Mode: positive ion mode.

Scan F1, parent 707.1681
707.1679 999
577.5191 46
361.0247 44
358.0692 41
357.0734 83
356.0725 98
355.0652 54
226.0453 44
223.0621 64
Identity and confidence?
Reads as siloxane background ion. This scan alone may not settle the call. RT 10.0 min.

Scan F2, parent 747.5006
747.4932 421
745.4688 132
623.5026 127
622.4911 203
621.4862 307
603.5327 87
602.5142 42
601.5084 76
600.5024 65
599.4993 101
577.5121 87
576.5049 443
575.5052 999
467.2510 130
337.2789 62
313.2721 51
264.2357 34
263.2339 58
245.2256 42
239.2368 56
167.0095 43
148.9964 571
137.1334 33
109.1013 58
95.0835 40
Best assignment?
Tentatively CCCCCC=CCC=CCCCCCCCC(=O)OCC(COP(=O)(O)OCC)OC(=O)CCCCCCCC=CCC=CCCCCC or a related isomer (C41H73O8P, [M+Na]+). RT 10.2 min.
Assigned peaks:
- 109.1013 C8H13+
- 148.9964 C2H7NaO4P+
- 239.2368 C16H31O+
- 245.2256 C18H29+
- 313.2721 C19H37O3+
- 575.5052 C37H67O4+
- 623.5026 C39H68NaO4+
- 747.4932 C41H73NaO8P+ (precursor)
Ranked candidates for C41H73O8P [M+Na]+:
- CCCCCC=CCC=CCCCCCCCC(=O)OCC(COP(=O)(O)OCC)OC(=O)CCCCCCCC=CCC=CCCCCC 43%
- something else 57%

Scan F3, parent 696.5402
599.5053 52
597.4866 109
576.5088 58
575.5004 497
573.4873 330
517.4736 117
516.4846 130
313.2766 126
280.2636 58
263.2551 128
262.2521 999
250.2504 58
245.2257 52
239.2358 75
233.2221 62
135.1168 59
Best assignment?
A weak lead: HexCer 34:3;O2, C40H73NO8, [M+H]+. RT 9.9 min.
Assigned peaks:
- 135.1168 C10H15+
- 239.2358 C16H31O+
- 245.2257 C18H29+
- 250.2504 C17H32N+
- 262.2521 C18H32N+
- 280.2636 C18H34NO+
- 517.4736 C38H61+
- 573.4873 C37H65O4+
- 575.5004 C37H67O4+
- 597.4866 C39H65O4+ (loss of CH9NO4)
- 599.5053 C39H67O4+ (loss of CH7NO4)

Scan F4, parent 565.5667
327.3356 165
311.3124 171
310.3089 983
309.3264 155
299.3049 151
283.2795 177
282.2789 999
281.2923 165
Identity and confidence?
Tentatively N-[2-(hexadecanoylamino)ethyl]octadecanamide, CCCCCCCCCCCCCCCCCC(=O)NCCNC(=O)CCCCCCCCCCCCCCC or a related isomer (C36H72N2O2, [M+H]+). Class: Fatty Acyls. RT 9.4 min.
Assigned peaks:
- 281.2923 C18H37N2+
- 282.2789 C18H36NO+
- 299.3049 C18H39N2O+
- 309.3264 C20H41N2+
- 310.3089 C20H40NO+
- 327.3356 C20H43N2O+
Ranked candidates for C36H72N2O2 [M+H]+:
- N-[2-(hexadecanoylamino)ethyl]octadecanamide, CCCCCCCCCCCCCCCCCC(=O)NCCNC(=O)CCCCCCCCCCCCCCC 43%
- something else 57%

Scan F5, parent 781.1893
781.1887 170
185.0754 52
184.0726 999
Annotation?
Reads as siloxane background ion. This scan alone may not settle the call. RT 10.5 min.

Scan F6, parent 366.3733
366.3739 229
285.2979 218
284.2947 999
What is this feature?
Tentatively N-cyclohexyloctadecanamide, CCCCCCCCCCCCCCCCCC(=O)NC1CCCCC1 or a related isomer (C24H47NO, [M+H]+). RT 10.2 min.
Assigned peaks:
- 284.2947 C18H38NO+ (loss of C6H10)
- 366.3739 C24H48NO+ (precursor)
Ranked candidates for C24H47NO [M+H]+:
- N-cyclohexyloctadecanamide, CCCCCCCCCCCCCCCCCC(=O)NC1CCCCC1 66%
- something else 34%

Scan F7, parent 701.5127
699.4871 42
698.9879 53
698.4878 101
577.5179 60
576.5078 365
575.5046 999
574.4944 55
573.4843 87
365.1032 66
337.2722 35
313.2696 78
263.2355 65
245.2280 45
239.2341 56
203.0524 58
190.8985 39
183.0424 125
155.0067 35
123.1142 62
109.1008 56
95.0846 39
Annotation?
Tentatively 1-palmitoyl-2-linoleoyl-glycero-3-phosphoethanol, CCCCCC=CCC=CCCCCCCCC(=O)OC(COC(=O)CCCCCCCCCCCCCCC)COP(=O)(O)OCC or a related isomer (C39H73O8P, [M+H]+). RT 10.7 min.
Assigned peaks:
- 109.1008 C8H13+
- 239.2341 C16H31O+
- 263.2355 C18H31O+
- 313.2696 C19H37O3+
- 573.4843 C37H65O4+
- 575.5046 C37H67O4+
- 577.5179 C37H69O4+
Ranked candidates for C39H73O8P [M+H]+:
- 1-palmitoyl-2-linoleoyl-glycero-3-phosphoethanol, CCCCCC=CCC=CCCCCCCCC(=O)OC(COC(=O)CCCCCCCCCCCCCCC)COP(=O)(O)OCC 55%
- CCCCCC=CCC=CCCCCCCCC(=O)OCC(COP(=O)(O)OCC)OC(=O)CCCCCCCCCCCCCCC 13%
- CCCCCC=CCC=CCCCCCCCC(=O)OC(COC(=O)C(C)CCCCCCCCCCCCC)COP(=O)(O)OCC 3%
- something else 29%

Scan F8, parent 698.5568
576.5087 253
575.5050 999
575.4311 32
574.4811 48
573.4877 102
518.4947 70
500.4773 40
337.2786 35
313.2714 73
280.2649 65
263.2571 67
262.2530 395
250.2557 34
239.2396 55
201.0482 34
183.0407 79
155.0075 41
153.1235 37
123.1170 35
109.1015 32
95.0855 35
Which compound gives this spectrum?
A weak lead: HexCer 34:2;O2, C40H75NO8, [M+H]+. RT 10.2 min.
Assigned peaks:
- 262.2530 C18H32N+
- 280.2649 C18H34NO+
- 313.2714 C19H37O3+
- 518.4947 C34H64NO2+
- 573.4877 C37H65O4+
- 575.5050 C37H67O4+

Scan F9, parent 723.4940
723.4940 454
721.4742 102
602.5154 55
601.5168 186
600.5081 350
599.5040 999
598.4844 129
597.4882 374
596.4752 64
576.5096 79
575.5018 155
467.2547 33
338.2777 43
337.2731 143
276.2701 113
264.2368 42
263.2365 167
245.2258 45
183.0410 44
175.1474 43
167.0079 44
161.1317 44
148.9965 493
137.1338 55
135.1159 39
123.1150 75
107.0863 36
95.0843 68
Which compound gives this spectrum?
Likely formula C41H71O8P ([M+H]+, ion C41H72O8P+). This scan alone may not settle the call. RT 9.9 min.
Assigned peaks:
- 95.0843 C7H11+
- 123.1150 C9H15+
- 161.1317 C12H17+
- 175.1474 C13H19+
- 183.0410 C5H12O5P+
- 245.2258 C18H29+
- 263.2365 C18H31O+
- 337.2731 C21H37O3+
- 575.5018 C37H67O4+
- 599.5040 C39H67O4+
- 601.5168 C39H69O4+
- 723.4940 C41H72O8P+ (precursor)
Ranked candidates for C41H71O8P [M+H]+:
- CCC=CCC=CCC=CCCCCCCCC(=O)OC(COC(=O)CCCCCCCC=CCC=CCCCCC)COP(=O)(O)OCC 38%
- something else 62%

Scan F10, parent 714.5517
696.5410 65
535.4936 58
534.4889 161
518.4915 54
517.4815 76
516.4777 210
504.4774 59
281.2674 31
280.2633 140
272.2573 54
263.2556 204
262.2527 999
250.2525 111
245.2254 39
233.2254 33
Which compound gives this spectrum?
A weak lead: HexCer 34:2;O3, C40H75NO9, [M+H]+. RT 9.9 min.
Assigned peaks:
- 250.2525 C17H32N+
- 262.2527 C18H32N+
- 272.2573 C16H34NO2+
- 280.2633 C18H34NO+
- 504.4774 C33H62NO2+
- 516.4777 C34H62NO2+
- 518.4915 C34H64NO2+
- 534.4889 C34H64NO3+
- 696.5410 C40H74NO8+ (loss of H2O)

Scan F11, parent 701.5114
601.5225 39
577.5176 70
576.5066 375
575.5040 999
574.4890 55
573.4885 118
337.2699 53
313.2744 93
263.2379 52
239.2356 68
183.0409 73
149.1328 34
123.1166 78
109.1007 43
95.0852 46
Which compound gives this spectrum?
Tentatively 1-palmitoyl-2-linoleoyl-glycero-3-phosphoethanol, CCCCCC=CCC=CCCCCCCCC(=O)OC(COC(=O)CCCCCCCCCCCCCCC)COP(=O)(O)OCC or a related isomer (C39H73O8P, [M+H]+). Class: Glycerophospholipids. RT 9.7 min.
Assigned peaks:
- 95.0852 C7H11+
- 109.1007 C8H13+
- 123.1166 C9H15+
- 183.0409 C5H12O5P+
- 239.2356 C16H31O+
- 263.2379 C18H31O+
- 313.2744 C19H37O3+
- 337.2699 C21H37O3+
- 573.4885 C37H65O4+
- 575.5040 C37H67O4+
- 577.5176 C37H69O4+
Ranked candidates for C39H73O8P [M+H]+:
- 1-palmitoyl-2-linoleoyl-glycero-3-phosphoethanol, CCCCCC=CCC=CCCCCCCCC(=O)OC(COC(=O)CCCCCCCCCCCCCCC)COP(=O)(O)OCC 55%
- CCCCCC=CCC=CCCCCCCCC(=O)OCC(COP(=O)(O)OCC)OC(=O)CCCCCCCCCCCCCCC 13%
- CCCCCC=CCC=CCCCCCCCC(=O)OC(COC(=O)C(C)CCCCCCCCCCCCC)COP(=O)(O)OCC 3%
- something else 29%

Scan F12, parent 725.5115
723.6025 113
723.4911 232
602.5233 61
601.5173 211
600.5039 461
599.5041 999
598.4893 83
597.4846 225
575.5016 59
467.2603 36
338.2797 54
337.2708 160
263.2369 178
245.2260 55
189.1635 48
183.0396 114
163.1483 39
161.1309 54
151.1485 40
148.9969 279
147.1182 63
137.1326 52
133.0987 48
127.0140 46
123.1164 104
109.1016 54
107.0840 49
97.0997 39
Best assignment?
Likely formula C41H73O8P ([M+H]+, ion C41H74O8P+). Class: Glycerophospholipids. RT 9.6 min.
Assigned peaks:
- 107.0840 C8H11+
- 109.1016 C8H13+
- 123.1164 C9H15+
- 127.0140 C2H8O4P+
- 137.1326 C10H17+
- 151.1485 C11H19+
- 161.1309 C12H17+
- 183.0396 C5H12O5P+
- 189.1635 C14H21+
- 245.2260 C18H29+
- 263.2369 C18H31O+
- 337.2708 C21H37O3+
- 575.5016 C37H67O4+
- 599.5041 C39H67O4+
- 601.5173 C39H69O4+
Ranked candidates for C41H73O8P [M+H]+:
- CCCCCC=CCC=CCCCCCCCC(=O)OCC(COP(=O)(O)OCC)OC(=O)CCCCCCCC=CCC=CCCCCC 30%
- CCC=CCC=CCC=CCCCCCCCCCC(=O)OC(COC(=O)CCCCCCCC=CCCCCCC)COP(=O)(O)OCC 7%
- CCCCC=CCC=CCCCCCCCC(=O)OCC(COP(=O)(O)OCC)OC(=O)CCCCCCCC=CCC=CCCCCCC 3%
- something else 60%

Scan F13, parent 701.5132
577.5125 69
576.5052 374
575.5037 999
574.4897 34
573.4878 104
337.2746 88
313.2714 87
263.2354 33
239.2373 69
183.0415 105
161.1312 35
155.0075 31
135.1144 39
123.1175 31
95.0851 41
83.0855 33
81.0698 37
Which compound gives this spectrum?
Tentatively 1-palmitoyl-2-linoleoyl-glycero-3-phosphoethanol, CCCCCC=CCC=CCCCCCCCC(=O)OC(COC(=O)CCCCCCCCCCCCCCC)COP(=O)(O)OCC or a related isomer (C39H73O8P, [M+H]+). Class: Glycerophospholipids. RT 10.2 min.
Assigned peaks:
- 95.0851 C7H11+
- 183.0415 C5H12O5P+
- 239.2373 C16H31O+
- 313.2714 C19H37O3+
- 337.2746 C21H37O3+
- 573.4878 C37H65O4+
- 575.5037 C37H67O4+
Ranked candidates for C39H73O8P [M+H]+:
- 1-palmitoyl-2-linoleoyl-glycero-3-phosphoethanol, CCCCCC=CCC=CCCCCCCCC(=O)OC(COC(=O)CCCCCCCCCCCCCCC)COP(=O)(O)OCC 56%
- CCCCCC=CCC=CCCCCCCCC(=O)OCC(COP(=O)(O)OCC)OC(=O)CCCCCCCCCCCCCCC 13%
- CCCCCC=CCC=CCCCCCCCC(=O)OC(COC(=O)C(C)CCCCCCCCCCCCC)COP(=O)(O)OCC 3%
- something else 28%

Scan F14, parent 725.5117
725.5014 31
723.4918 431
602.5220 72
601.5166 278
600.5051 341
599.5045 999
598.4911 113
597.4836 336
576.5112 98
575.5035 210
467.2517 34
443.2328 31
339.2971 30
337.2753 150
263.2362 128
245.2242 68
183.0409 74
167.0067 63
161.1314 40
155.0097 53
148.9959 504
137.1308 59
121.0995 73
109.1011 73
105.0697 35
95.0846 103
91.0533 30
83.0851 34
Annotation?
Likely formula C41H73O8P ([M+H]+, ion C41H74O8P+). Class: Glycerophospholipids. RT 10.0 min.
Assigned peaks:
- 95.0846 C7H11+
- 109.1011 C8H13+
- 121.0995 C9H13+
- 137.1308 C10H17+
- 155.0097 C3H8O5P+
- 183.0409 C5H12O5P+
- 245.2242 C18H29+
- 263.2362 C18H31O+
- 337.2753 C21H37O3+
- 575.5035 C37H67O4+
- 599.5045 C39H67O4+
- 601.5166 C39H69O4+
- 725.5014 C41H74O8P+ (precursor)
Ranked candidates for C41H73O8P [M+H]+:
- CCCCCC=CCC=CCCCCCCCC(=O)OCC(COP(=O)(O)OCC)OC(=O)CCCCCCCC=CCC=CCCCCC 30%
- CCC=CCC=CCC=CCCCCCCCCCC(=O)OC(COC(=O)CCCCCCCC=CCCCCCC)COP(=O)(O)OCC 7%
- CCCCC=CCC=CCCCCCCCC(=O)OCC(COP(=O)(O)OCC)OC(=O)CCCCCCCC=CCC=CCCCCCC 3%
- something else 60%

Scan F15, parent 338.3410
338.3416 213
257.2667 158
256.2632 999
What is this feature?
Likely N-cyclohexylhexadecanamide, CCCCCCCCCCCCCCCC(=O)NC1CCCCC1 or a close isomer (C22H43NO, [M+H]+). Class: Fatty Acyls. RT 9.6 min.
Assigned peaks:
- 256.2632 C16H34NO+ (loss of C6H10)
- 338.3416 C22H44NO+ (precursor)
Ranked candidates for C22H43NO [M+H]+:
- N-cyclohexylhexadecanamide, CCCCCCCCCCCCCCCC(=O)NC1CCCCC1 75%
- something else 25%

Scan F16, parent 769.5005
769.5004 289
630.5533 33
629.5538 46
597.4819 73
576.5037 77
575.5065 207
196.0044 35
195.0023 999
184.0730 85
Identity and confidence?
Likely formula C40H75O10P ([M+Na]+, ion C40H75NaO10P+). Class: Glycerophospholipids. RT 9.8 min.
Assigned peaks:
- 195.0023 C3H9NaO6P+
- 769.5004 C40H75NaO10P+ (precursor)

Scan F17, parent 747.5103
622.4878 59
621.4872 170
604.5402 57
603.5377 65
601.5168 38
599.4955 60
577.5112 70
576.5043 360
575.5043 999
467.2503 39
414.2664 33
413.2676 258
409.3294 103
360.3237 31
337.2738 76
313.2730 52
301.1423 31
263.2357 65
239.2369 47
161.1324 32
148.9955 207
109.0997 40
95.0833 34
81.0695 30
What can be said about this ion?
Tentative composition C40H76O10P+. This scan alone may not settle the call. RT 9.7 min.
Assigned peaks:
- 109.0997 C8H13+
- 239.2369 C16H31O+
- 263.2357 C18H31O+
- 313.2730 C19H37O3+
- 337.2738 C21H37O3+
- 409.3294 C25H45O4+
- 413.2676 C19H42O7P+
- 575.5043 C37H67O4+
- 603.5377 C39H71O4+

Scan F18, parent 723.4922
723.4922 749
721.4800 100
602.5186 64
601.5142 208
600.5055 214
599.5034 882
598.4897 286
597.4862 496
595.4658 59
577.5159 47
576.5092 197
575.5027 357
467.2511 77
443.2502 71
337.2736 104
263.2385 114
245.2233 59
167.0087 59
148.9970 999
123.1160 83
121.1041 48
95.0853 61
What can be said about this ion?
Likely formula C41H71O8P ([M+H]+, ion C41H72O8P+). This scan alone may not settle the call. RT 10.6 min.
Assigned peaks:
- 95.0853 C7H11+
- 123.1160 C9H15+
- 167.0087 C4H8O5P+
- 245.2233 C18H29+
- 337.2736 C21H37O3+
- 443.2502 C23H40O6P+
- 467.2511 C25H40O6P+
- 575.5027 C37H67O4+
- 577.5159 C37H69O4+
- 599.5034 C39H67O4+
- 601.5142 C39H69O4+
- 723.4922 C41H72O8P+ (precursor)
Ranked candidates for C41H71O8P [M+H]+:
- CCC=CCC=CCC=CCCCCCCCC(=O)OC(COC(=O)CCCCCCCC=CCC=CCCCCC)COP(=O)(O)OCC 26%
- something else 74%

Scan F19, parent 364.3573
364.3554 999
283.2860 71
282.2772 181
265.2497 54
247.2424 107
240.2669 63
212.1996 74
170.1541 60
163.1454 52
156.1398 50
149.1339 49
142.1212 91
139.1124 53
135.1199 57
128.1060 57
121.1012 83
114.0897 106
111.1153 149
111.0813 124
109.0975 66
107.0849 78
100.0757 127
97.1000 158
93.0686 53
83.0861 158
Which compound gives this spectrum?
A weak lead: FA 18:1 amide of cyclohexylamine, C24H45NO, [M+H]+. RT 9.7 min.
Assigned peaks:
- 83.0861 C6H11+
- 93.0686 C7H9+
- 97.1000 C7H13+
- 100.0757 C5H10NO+
- 107.0849 C8H11+
- 111.0813 C7H11O+
- 111.1153 C8H15+
- 114.0897 C6H12NO+
- 121.1012 C9H13+
- 128.1060 C7H14NO+
- 139.1124 C9H15O+
- 142.1212 C8H16NO+
- 170.1541 C10H20NO+
- 212.1996 C13H26NO+
- 240.2669 C16H34N+
- 247.2424 C18H31+
- 265.2497 C18H33O+ (loss of C6H13N)
- 282.2772 C18H36NO+ (loss of C6H10)
- 364.3554 C24H46NO+ (precursor)

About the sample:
Source given for the study: food metagenome
Acquired on: maXis
Study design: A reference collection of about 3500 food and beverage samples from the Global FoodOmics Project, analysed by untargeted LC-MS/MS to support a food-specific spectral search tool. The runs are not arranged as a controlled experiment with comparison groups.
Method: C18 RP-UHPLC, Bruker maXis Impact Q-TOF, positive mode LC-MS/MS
Material: food and beverage
Extract: ethanol
Project: Global Foodomics dataset 3500
Repository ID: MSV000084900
